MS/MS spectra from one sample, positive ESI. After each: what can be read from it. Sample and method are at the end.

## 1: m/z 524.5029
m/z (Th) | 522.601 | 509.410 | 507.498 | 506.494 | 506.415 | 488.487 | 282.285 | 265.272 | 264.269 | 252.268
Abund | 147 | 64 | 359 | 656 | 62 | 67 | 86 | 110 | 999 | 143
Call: Ion C33H66NO3+, likely [M+H]+ of C33H65NO3; structure open. Class: Sphingolipids. Confidence 0.95. Elutes at 572 s.
Peaks:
252.268: C17H34N+
264.269: C18H34N+
506.494: C33H64NO2+

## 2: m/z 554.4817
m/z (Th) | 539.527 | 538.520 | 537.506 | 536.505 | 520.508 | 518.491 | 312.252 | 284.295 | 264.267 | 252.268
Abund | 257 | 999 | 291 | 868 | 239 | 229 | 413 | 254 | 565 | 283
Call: Ion formula probably C33H64NO5+. This scan alone may not settle the call. Some main peaks are unassigned, so the spectrum may be mixed. Elutes at 570 s.

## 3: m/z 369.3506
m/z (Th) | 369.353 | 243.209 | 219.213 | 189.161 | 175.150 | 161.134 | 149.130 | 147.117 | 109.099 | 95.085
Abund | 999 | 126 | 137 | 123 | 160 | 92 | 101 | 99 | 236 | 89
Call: Composition C27H45+; not identified further. This scan alone may not settle the call. Elutes at 576 s.

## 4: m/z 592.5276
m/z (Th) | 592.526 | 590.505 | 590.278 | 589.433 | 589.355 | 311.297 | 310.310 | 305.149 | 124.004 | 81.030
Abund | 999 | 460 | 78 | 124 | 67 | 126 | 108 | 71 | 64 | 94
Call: Composition C35H71NNaO4+; not identified further. Another ion of the same compound would help confirm this. Elutes at 576 s.

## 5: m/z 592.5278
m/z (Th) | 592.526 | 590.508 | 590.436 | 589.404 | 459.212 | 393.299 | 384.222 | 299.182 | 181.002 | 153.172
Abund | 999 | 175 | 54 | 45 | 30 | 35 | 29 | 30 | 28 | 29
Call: Ion formula probably C37H70NO4+. This scan alone may not settle the call. Elutes at 578 s.

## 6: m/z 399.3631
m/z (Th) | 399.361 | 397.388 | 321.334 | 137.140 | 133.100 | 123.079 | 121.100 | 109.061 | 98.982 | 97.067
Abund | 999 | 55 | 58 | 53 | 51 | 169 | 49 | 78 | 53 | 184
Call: Composition C28H47O+; not identified further. This scan alone may not settle the call. Elutes at 578 s.

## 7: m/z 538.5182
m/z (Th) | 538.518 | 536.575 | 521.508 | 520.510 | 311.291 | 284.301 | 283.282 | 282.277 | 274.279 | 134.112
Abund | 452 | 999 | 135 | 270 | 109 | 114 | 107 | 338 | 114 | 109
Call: Ion formula probably C34H68NO3+. Elutes at 580 s.

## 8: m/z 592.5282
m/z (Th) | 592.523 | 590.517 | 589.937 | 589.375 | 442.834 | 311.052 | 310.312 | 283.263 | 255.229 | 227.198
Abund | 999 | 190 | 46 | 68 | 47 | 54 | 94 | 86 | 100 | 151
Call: Composition C35H71NNaO4+; not identified further. Another ion of the same compound would help confirm this. Elutes at 574 s.

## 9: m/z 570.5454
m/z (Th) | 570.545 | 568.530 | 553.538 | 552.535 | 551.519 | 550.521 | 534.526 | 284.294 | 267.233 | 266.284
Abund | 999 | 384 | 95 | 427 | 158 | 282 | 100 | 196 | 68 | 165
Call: Ion C35H72NO4+, likely [M+H]+ of C35H71NO4; structure open. Elutes at 573 s.

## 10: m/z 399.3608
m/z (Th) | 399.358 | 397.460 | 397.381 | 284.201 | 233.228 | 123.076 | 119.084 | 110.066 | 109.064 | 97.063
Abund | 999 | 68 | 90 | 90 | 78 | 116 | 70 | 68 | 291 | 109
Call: Composition C28H47O+; not identified further. This scan alone may not settle the call. Elutes at 576 s.

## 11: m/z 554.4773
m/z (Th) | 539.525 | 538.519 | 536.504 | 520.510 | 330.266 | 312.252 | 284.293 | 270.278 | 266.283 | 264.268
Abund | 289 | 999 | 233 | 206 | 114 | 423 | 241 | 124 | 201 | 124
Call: Composition C33H64NO5+; not identified further. Some main peaks are unassigned, so the spectrum may be mixed. Elutes at 569 s.

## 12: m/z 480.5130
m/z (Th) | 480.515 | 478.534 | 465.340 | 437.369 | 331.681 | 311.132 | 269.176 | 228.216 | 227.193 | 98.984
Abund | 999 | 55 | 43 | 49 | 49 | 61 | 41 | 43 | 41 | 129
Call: Ion formula probably C32H66NO+. This scan alone may not settle the call. Elutes at 571 s.

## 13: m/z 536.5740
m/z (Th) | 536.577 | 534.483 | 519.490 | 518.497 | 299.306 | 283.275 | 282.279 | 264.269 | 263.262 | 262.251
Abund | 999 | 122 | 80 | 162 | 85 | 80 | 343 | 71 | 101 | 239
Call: Ion formula probably C36H74NO+. This scan alone may not settle the call. Elutes at 569 s.

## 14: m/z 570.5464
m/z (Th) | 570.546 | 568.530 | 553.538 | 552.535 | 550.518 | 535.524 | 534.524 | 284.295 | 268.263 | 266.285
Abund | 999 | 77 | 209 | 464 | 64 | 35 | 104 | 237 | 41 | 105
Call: Tentatively the lipid Cer 35:0;O3 (C35H71NO4, [M+H]+). Confidence 0.51. Elutes at 575 s.
Peaks:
266.285: C18H36N+
268.263: C17H34NO+
284.295: C18H38NO+
534.524: C35H68NO2+
552.535: C35H70NO3+
570.546: precursor

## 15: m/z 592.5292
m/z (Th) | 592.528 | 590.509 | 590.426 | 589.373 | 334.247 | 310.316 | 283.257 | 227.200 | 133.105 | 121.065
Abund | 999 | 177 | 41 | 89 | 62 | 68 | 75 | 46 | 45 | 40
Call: Ion formula probably C35H71NNaO4+. Another ion of the same compound would help confirm this. Elutes at 575 s.

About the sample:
Organism or sample type: Homo sapiens
Instrument: maXis
Study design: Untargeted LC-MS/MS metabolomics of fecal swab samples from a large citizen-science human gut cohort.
Material: feces
Extract: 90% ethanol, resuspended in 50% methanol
Clinical group: healthy
Study: AmericanGut3K dataset
Repository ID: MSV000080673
